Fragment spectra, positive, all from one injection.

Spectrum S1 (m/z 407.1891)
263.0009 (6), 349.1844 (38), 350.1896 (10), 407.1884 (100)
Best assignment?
Tentative composition C16H32NaO10+. Retention time: 3.0 min.

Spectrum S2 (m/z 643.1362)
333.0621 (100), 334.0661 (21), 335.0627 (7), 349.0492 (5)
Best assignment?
Tentative composition C24H28N8NaO8S2+. Retention time: 3.9 min.

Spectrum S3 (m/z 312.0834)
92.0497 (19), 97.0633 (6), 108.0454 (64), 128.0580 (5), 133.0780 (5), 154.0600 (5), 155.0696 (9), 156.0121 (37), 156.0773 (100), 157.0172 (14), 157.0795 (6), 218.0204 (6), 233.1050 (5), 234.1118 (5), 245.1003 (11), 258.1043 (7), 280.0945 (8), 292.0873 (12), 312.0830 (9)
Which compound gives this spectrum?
Small ions: 156.0773 C6H10N3O2+, 108.0454 C6H6NO+, 92.0497 C6H6N+. Retention time: 4.1 min.

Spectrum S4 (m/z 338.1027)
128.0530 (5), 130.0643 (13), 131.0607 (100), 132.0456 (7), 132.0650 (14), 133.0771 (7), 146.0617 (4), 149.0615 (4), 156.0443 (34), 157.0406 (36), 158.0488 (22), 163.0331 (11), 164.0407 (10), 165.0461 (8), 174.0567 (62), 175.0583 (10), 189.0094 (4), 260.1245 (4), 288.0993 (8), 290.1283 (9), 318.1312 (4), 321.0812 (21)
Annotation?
Small ions: 133.0771 C8H9N2+, 131.0607 C8H7N2+. Retention time: 4.2 min.

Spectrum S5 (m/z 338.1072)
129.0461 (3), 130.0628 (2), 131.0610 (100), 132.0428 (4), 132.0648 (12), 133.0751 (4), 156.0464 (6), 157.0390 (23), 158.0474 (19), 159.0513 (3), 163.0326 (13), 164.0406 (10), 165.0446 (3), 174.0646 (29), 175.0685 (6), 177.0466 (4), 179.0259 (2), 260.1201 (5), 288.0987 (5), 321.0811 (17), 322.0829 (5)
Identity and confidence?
Mass differences fit NH3 to 321.0811. Assigned ions: 321.0811 C17H13N4OS+, 158.0474 C7H4N5+, 131.0610 C8H7N2+. Likely formula C17H15N5OS ([M+H]+, ion C17H16N5OS+). Retention time: 4.2 min.

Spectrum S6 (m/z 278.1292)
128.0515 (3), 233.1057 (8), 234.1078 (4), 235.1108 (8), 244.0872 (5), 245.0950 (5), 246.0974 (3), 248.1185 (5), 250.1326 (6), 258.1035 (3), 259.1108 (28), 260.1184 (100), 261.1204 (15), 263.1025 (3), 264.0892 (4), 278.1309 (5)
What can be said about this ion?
Mass differences fit H2O to 260.1184. Formula candidates: C17H16N3O+ (55% of fragment height). If right, neutral C17H15N3O, [M+H]+. Assuming C17H16N3O+: peaks explained: 260.1184 C17H14N3+, 248.1185 C16H14N3+, 244.0872 C16H10N3+. Retention time: 4.2 min.

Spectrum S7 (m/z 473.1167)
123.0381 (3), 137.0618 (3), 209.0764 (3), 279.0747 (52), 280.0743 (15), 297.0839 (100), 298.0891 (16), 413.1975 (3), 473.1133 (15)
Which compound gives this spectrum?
Mass differences fit C6H8O6 to 297.0839. Likely formula C20H19F3N2O8 ([M+H]+, ion C20H20F3N2O8+). Retention time: 4.5 min.

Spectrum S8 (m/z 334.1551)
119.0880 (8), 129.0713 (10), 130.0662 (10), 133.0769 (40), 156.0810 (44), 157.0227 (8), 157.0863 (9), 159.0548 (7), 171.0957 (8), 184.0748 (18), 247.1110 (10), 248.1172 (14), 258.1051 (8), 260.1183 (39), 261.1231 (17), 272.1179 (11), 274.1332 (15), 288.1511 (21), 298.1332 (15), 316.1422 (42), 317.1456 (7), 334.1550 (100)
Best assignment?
Mass differences fit CH2O2 to 288.1511. Small ions: 156.0810 C11H10N+, 133.0769 C8H9N2+, 130.0662 C9H8N+. Often a marker: 130.0662 (indole methylene); isomers are possible. Retention time: 4.8 min.

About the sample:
Organism or sample type: Rhinoceros unicornis
MS platform: maXis
Preparation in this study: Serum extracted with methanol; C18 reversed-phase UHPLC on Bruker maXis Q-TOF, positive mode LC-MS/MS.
Extract: methanol
Treatment: undigested
Material: serum
Dataset: SD Zoo - Rhino serum - 2020
MassIVE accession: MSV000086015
